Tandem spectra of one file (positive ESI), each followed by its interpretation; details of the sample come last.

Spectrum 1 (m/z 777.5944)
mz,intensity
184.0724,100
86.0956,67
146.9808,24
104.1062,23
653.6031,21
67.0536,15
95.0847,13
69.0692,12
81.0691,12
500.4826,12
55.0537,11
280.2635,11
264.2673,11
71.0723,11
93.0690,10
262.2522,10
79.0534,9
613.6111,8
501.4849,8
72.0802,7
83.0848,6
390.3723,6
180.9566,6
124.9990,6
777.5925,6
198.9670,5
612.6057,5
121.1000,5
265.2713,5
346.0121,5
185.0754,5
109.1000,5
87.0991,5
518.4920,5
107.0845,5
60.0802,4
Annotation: Small ions: 121.1000 C9H13+, 104.1062 C5H14NO+, 95.0847 C7H11+, 93.0690 C7H9+, 86.0956 C5H12N+, 83.0848 C6H11+, 81.0691 C6H9+, 79.0534 C6H7+, 72.0802 C4H10N+, 69.0692 C5H9+, 67.0536 C5H7+, 55.0537 C4H7+. Possible markers: 104.1062 (choline). Formula: undetermined. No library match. Retention time: 15.9 min.

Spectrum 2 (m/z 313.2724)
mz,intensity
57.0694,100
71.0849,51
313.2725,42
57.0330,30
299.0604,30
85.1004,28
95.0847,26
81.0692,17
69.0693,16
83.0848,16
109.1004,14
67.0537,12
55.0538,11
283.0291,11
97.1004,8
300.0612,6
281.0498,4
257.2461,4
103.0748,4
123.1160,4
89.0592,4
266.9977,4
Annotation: Tentatively the lipid MG 16:0 (C19H38O4, [M+H-H2O]+). Retention time: 15.9 min.
Peak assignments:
55.0538 C4H7+
57.0330 C3H5O+
57.0694 C4H9+
67.0537 C5H7+
69.0693 C5H9+
71.0849 C5H11+
81.0692 C6H9+
83.0848 C6H11+
85.1004 C6H13+
95.0847 C7H11+
97.1004 C7H13+
109.1004 C8H13+
313.2725 C19H37O3+ precursor

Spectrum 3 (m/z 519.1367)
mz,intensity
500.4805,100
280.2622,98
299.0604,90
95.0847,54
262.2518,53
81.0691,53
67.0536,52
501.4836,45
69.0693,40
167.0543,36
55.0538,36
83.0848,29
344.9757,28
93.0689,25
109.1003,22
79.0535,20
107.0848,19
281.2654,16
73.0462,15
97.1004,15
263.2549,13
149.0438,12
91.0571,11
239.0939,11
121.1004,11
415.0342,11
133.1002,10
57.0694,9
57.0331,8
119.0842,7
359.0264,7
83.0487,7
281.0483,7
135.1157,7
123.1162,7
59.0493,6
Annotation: Likely siloxane background ion. A better scan would help confirm this. Retention time: 15.9 min.

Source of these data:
Organism: Homo sapiens
MS platform: Orbitrap Fusion Lumos
Material: plasma (NIST RM 8231 suite)
Method: C18 HSS T3, positive mode
Extract: cold ethanol protein precipitation
Group: suite 2 material A
Dataset: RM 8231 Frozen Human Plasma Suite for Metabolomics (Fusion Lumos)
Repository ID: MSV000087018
